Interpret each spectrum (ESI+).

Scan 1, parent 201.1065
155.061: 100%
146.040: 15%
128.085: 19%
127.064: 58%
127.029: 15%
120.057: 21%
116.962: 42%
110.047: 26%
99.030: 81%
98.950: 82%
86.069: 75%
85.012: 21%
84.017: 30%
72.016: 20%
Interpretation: Unassigned. Retention 1.1 min.

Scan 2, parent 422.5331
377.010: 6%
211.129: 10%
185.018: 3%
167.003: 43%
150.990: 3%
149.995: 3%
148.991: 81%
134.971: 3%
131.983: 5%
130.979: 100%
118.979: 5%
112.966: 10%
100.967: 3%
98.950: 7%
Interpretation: Reads as inorganic or metal-containing ion. Estimated probability 0.80. Retention 0.0 min.

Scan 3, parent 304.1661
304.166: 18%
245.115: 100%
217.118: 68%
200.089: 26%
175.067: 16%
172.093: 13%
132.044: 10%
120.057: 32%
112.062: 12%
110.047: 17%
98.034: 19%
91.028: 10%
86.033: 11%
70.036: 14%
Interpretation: Probably not a sample metabolite as such: magnesium adduct ion, MgC14H29O3Cl+. Estimated probability 0.91. Retention 1.0 min.

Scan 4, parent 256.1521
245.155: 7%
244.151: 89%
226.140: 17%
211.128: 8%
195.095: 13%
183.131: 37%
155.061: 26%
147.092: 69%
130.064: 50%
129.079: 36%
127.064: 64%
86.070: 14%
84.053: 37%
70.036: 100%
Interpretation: Neutral losses: CH2O to 226.140. Fragments with one fitting formula: 147.092 C9H11N2+. Retention 0.9 min.

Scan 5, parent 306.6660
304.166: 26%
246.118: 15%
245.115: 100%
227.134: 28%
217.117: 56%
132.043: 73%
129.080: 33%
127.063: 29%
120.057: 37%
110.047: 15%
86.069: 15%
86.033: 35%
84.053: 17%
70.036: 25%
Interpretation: No annotation. Retention 1.3 min.

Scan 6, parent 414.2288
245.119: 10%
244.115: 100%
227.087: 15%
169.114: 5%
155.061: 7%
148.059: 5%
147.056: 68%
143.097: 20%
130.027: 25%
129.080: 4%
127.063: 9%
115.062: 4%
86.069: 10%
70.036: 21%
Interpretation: Probably not a sample metabolite as such: magnesium adduct ion, MgC18H36N3O4S+. Estimated probability 0.63. Retention 1.2 min.

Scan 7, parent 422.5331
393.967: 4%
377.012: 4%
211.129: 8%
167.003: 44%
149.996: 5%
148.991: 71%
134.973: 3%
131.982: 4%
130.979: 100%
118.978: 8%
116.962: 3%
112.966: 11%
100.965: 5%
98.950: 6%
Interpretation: Reads as inorganic or metal-containing ion. Estimated probability 0.80. Retention 0.1 min.

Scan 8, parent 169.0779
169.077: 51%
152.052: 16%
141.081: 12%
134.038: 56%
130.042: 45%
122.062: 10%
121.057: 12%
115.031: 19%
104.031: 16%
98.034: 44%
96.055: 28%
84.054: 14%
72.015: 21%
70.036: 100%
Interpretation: Neutral losses: CO to 141.081. Retention 0.6 min.

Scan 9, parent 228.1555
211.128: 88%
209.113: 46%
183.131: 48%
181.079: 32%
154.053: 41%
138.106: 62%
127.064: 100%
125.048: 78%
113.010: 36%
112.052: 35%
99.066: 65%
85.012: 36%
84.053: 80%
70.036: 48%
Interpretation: Neutral losses: NH3 to 211.128. Fragments with one fitting formula: 99.066 C3H7N4+. Retention 0.4 min.

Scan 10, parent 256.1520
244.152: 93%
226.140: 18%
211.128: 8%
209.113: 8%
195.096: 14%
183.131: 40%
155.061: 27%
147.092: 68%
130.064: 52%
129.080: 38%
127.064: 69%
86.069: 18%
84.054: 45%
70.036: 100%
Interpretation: Neutral losses: CH2O to 226.140. Fragments with one fitting formula: 147.092 C9H11N2+. Retention 0.9 min.

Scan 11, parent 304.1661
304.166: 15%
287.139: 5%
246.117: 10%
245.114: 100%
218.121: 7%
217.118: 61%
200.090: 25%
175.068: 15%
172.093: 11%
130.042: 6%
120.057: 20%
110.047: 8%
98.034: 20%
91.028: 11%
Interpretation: Probably not a sample metabolite as such: magnesium adduct ion, MgC14H29O3Cl+. Estimated probability 0.91. Retention 0.9 min.

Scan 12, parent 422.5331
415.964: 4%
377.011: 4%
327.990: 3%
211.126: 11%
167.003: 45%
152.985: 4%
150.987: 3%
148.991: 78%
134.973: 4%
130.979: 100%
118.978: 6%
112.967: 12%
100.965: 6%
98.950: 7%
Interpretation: Reads as inorganic or metal-containing ion. Estimated probability 0.80. Retention 0.1 min.

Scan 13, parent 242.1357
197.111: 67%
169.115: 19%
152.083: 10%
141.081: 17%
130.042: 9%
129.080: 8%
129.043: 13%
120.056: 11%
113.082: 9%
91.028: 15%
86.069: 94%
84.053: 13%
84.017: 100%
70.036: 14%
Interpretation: Fragments with one fitting formula: 113.082 C4H9N4+. Retention 1.2 min.

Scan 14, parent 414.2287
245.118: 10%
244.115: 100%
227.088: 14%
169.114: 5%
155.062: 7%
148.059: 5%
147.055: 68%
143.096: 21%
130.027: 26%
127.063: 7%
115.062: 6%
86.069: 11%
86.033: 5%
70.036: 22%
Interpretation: Probably not a sample metabolite as such: magnesium adduct ion, MgC18H36N3O4S+. Estimated probability 0.63. Retention 1.1 min.

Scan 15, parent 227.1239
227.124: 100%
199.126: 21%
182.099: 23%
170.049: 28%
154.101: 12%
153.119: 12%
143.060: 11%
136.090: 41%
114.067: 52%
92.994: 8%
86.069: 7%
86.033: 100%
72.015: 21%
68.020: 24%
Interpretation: The ion at 114.067 would be the monomer if this is a proton-bound dimer. Retention 1.4 min.

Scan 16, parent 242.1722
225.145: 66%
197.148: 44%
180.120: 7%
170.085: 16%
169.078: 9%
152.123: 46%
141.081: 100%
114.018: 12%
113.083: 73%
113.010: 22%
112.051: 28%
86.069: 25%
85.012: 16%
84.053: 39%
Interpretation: Neutral losses: NH3 to 225.145. Retention 0.7 min.

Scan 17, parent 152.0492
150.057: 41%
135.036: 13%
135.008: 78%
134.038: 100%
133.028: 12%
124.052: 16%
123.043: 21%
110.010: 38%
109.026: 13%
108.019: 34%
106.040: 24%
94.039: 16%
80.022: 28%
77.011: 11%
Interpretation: Neutral losses: H2O to 134.038. Retention 0.3 min.

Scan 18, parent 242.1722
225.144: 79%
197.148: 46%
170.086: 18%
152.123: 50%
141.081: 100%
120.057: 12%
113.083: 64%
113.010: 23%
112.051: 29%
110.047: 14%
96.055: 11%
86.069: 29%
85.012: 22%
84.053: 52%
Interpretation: Neutral losses: NH3 to 225.144. Retention 0.7 min.

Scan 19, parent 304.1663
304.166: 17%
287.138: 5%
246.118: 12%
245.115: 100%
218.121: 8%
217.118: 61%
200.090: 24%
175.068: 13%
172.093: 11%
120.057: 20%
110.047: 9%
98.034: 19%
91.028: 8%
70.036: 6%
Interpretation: Probably not a sample metabolite as such: magnesium adduct ion, MgC14H29O3Cl+. Estimated probability 0.91. Retention 1.0 min.

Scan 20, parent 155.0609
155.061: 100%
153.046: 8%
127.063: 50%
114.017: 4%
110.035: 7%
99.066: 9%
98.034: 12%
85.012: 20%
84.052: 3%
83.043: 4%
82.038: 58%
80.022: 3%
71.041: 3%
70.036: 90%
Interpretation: Unassigned. Retention 0.4 min.

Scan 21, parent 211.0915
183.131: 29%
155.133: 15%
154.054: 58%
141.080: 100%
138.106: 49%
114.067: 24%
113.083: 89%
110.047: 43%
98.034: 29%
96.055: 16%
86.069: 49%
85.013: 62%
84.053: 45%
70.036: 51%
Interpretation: Unassigned. Retention 0.7 min.

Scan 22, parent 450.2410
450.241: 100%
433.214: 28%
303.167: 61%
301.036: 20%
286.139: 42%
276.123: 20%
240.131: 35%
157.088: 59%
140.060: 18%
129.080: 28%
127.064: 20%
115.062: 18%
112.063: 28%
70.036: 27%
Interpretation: Neutral losses: NH3 to 433.214. Retention 0.5 min.

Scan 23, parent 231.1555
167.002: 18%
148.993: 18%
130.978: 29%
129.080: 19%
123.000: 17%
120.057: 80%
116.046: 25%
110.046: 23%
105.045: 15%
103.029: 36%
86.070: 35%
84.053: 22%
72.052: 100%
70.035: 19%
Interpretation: No annotation. Retention 1.1 min.

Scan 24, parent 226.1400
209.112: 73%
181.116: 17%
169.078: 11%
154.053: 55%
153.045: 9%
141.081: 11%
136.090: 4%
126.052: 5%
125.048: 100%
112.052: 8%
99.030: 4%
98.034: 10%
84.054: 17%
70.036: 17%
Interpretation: Neutral losses: NH3 to 209.112. Retention 0.3 min.

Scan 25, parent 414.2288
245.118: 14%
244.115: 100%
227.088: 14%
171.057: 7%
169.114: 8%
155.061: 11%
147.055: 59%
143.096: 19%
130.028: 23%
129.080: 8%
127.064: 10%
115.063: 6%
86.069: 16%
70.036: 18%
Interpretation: Probably not a sample metabolite as such: magnesium adduct ion, MgC18H36N3O4S+. Estimated probability 0.63. Retention 1.1 min.

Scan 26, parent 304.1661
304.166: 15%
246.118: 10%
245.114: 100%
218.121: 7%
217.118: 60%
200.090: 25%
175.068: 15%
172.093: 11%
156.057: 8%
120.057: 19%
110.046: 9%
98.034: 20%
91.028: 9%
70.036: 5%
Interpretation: Probably not a sample metabolite as such: magnesium adduct ion, MgC14H29O3Cl+. Estimated probability 0.91. Retention 0.9 min.

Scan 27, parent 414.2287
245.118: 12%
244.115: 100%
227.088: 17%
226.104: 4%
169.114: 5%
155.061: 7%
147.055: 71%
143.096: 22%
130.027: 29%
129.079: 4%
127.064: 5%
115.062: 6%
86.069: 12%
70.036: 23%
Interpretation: Probably not a sample metabolite as such: magnesium adduct ion, MgC18H36N3O4S+. Estimated probability 0.63. Retention 1.1 min.

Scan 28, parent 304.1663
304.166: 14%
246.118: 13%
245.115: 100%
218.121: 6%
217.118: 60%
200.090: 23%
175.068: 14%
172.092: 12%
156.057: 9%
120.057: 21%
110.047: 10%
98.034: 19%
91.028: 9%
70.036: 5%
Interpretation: Probably not a sample metabolite as such: magnesium adduct ion, MgC14H29O3Cl+. Estimated probability 0.91. Retention 0.9 min.

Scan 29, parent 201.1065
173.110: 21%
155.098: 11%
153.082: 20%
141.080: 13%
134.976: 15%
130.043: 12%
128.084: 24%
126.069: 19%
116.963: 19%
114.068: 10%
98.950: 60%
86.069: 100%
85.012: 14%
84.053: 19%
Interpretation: Unknown. Retention 0.7 min.

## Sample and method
Organism listed for the study: Skin microbe isolates
Mass spectrometer: impact HD
Preparation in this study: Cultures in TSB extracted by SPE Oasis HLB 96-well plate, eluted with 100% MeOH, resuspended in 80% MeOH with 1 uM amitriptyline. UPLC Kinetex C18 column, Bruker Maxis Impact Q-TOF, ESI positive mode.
Extract: SPE HLB, 100% MeOH elution
Medium: TSB
Material: culture extract of skin isolate
Setting: human skin isolate
Study: Human Skin Microbiome Isolates
